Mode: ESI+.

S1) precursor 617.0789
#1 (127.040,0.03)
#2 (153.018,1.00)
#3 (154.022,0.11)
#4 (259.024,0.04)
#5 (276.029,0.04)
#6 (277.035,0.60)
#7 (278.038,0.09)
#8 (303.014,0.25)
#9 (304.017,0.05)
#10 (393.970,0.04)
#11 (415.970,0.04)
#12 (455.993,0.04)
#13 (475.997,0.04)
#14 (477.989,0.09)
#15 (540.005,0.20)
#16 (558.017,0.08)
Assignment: [M+H-H2O]+ of C27H22O18; probably Corilagin, O=C(OC1OC2COC(=O)c3cc(O)c(O)c(O)c3-c3c(cc(O)c(O)c3O)C(=O)OC(C2O)C1O)c1cc(O)c(O)c(O)c1 or a near isomer. Class: Tannins. RT 3.4 min.
Candidates for C27H22O18 [M+H-H2O]+, with the chance of each: 0.19 Corilagin, O=C(OC1OC2COC(=O)c3cc(O)c(O)c(O)c3-c3c(cc(O)c(O)c3O)C(=O)OC(C2O)C1O)c1cc(O)c(O)c(O)c1; 0.81 other
Assigned peaks: 277.035 C13H9O7+; 153.018 C7H5O4+

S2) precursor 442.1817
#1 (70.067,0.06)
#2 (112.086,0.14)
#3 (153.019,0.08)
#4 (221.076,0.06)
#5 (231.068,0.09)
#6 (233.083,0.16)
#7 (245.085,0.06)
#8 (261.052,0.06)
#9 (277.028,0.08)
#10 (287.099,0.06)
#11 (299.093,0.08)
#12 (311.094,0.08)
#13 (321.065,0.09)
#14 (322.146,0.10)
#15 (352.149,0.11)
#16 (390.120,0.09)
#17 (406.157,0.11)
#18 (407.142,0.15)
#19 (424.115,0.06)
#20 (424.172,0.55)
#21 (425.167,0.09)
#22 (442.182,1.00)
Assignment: Losses from the precursor: H2O to 424.172. By mass alone: 112.086 C5H10N3+. No confident formula. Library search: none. RT 3.6 min.

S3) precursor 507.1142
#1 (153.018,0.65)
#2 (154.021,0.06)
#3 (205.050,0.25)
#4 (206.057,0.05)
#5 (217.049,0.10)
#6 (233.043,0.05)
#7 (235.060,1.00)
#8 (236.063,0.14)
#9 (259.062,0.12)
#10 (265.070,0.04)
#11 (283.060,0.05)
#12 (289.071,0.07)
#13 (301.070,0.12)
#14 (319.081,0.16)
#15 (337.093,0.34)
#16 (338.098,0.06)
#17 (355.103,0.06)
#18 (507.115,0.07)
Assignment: Tentatively Cc1cc(=O)c2c(O)cc(O)c(C3OC(CO)C(O)C(O)C3OC(=O)c3cc(O)c(O)c(O)c3)c2o1 or a related isomer (C23H22O13, [M+H]+). Class: Organooxygen compounds. RT 3.7 min.
Candidates for C23H22O13 [M+H]+, with the chance of each: 0.16 Cc1cc(=O)c2c(O)cc(O)c(C3OC(CO)C(O)C(O)C3OC(=O)c3cc(O)c(O)c(O)c3)c2o1; 0.07 Cc1cc(=O)c2c(O)cc(O)c(C3OC(COC(=O)c4cc(O)c(O)c(O)c4)C(O)C(O)C3O)c2o1; 0.05 Cc1cc(=O)c2c(O)c(C3OC(CO)C(O)C(O)C3OC(=O)c3cc(O)c(O)c(O)c3)c(O)cc2o1; 0.72 other
Assigned peaks: 507.115 precursor; 355.103 C16H19O9+; 337.093 C16H17O8+; 319.081 C16H15O7+; 301.070 C16H13O6+; 289.071 C15H13O6+; 283.060 C16H11O5+; 265.070 C13H13O6+; 235.060 C12H11O5+; 217.049 C12H9O4+; 205.050 C11H9O4+; 153.018 C7H5O4+

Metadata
Source given for the study: food metagenome
MS platform: maXis
Method: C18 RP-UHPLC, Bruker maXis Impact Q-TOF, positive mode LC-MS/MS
Extract: ethanol
Material: food and beverage
Project: Global Foodomics dataset 3500
MassIVE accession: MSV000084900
